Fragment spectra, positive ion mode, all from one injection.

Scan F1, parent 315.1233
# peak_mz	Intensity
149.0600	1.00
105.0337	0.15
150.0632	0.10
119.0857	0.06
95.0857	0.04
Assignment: Likely Diethylene glycol dibenzoate, O=C(OCCOCCOC(=O)c1ccccc1)c1ccccc1 (C18H18O5, [M+H]+). Confidence 0.83. Elutes at 5.1 min.
Possible structures for C18H18O5 [M+H]+ (probability): Diethylene glycol dibenzoate, O=C(OCCOCCOC(=O)c1ccccc1)c1ccccc1, p=0.83; other, p=0.17
Peaks: 149.0600: C9H9O2+ (*CCOC(=O)c1ccccc1); 119.0857: C9H11+; 105.0337: C7H5O+ benzoyl

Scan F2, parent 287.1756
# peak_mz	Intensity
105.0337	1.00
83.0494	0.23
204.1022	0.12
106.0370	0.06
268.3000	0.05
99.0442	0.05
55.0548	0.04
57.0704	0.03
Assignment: Best ion formula, uncertain: C17H23N2O2+. Confidence 0.60. Elutes at 5.1 min.
Peaks: 204.1022: C12H14NO2+ (loss of C5H9N); 105.0337: C7H5O+; 99.0442: C5H7O2+; 83.0494: C5H7O+; 55.0548: C4H7+

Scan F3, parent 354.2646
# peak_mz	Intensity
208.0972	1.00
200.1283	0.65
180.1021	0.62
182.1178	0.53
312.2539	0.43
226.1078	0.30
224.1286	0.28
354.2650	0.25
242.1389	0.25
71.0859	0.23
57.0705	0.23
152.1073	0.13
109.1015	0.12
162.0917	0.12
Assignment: Ion C20H36NO4+, likely [M+H]+ of C20H35NO4; structure open. Confidence 0.75. Elutes at 5.1 min.
Peaks: 354.2650: C20H36NO4+ (precursor); 312.2539: C18H34NO3+ (loss of C2H2O); 242.1389: C12H20NO4+; 226.1078: C11H16NO4+; 224.1286: C12H18NO3+; 200.1283: C10H18NO3+; 182.1178: C10H16NO2+; 180.1021: C10H14NO2+; 162.0917: C10H12NO+; 152.1073: C9H14NO+; 109.1015: C8H13+; 71.0859: C5H11+; 57.0705: C4H9+

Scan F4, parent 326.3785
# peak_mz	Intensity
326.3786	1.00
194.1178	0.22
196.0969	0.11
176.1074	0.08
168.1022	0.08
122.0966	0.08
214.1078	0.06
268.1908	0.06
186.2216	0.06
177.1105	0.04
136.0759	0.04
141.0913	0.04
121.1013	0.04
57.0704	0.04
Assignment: The ion is C22H48N+. This scan alone may not settle the call. Elutes at 5.1 min.

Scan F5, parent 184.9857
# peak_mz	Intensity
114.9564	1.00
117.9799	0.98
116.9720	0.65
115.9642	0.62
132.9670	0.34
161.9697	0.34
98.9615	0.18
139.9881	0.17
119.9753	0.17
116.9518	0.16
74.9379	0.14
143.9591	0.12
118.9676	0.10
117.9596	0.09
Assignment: Likely inorganic or metal-containing ion. Confidence 0.80. Elutes at 5.1 min.

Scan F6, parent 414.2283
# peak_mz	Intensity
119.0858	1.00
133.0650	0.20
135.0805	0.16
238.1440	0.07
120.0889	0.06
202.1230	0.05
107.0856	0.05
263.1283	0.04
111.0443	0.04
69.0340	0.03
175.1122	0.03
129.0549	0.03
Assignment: Ion C24H32NO5+, likely [M+NH4]+ of C24H28O5; structure open. Confidence 0.85. Elutes at 5.1 min.
Peaks: 238.1440: C13H20NO3+; 202.1230: C13H16NO+; 135.0805: C9H11O+; 133.0650: C9H9O+; 119.0858: C9H11+; 107.0856: C8H11+

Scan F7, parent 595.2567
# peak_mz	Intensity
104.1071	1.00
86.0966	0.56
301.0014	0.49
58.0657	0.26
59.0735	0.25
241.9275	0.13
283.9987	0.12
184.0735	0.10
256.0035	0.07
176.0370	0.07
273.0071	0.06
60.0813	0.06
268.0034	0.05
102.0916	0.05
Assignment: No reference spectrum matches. No confident formula. Small ions: 104.1071 C5H14NO+, 86.0966 C5H12N+, 60.0813 C3H10N+, 58.0657 C3H8N+. Often a marker: 104.1071 (choline); isomers are possible. Elutes at 5.1 min.

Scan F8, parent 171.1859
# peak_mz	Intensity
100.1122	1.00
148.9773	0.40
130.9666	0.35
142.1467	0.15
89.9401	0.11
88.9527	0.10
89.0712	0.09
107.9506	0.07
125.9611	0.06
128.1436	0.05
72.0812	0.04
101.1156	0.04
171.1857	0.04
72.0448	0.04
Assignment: Ion C10H23N2+, likely [M+H]+ of C10H22N2; structure open. Confidence 0.84. Elutes at 5.2 min.
Peaks: 171.1857: C10H23N2+ (precursor); 128.1436: C8H18N+ (loss of C2H5N); 100.1122: C6H14N+ (loss of C4H9N); 72.0812: C4H10N+ (loss of C6H13N)

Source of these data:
Organism or sample type: Mus musculus
Instrument: Q Exactive
Preparation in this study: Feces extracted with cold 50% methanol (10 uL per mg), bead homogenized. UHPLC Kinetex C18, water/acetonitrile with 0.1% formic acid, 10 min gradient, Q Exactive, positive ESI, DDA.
Sample: method: C18 positive mode DDA Q Exactive
Title: Maternal Infant Mouse Antibiotics
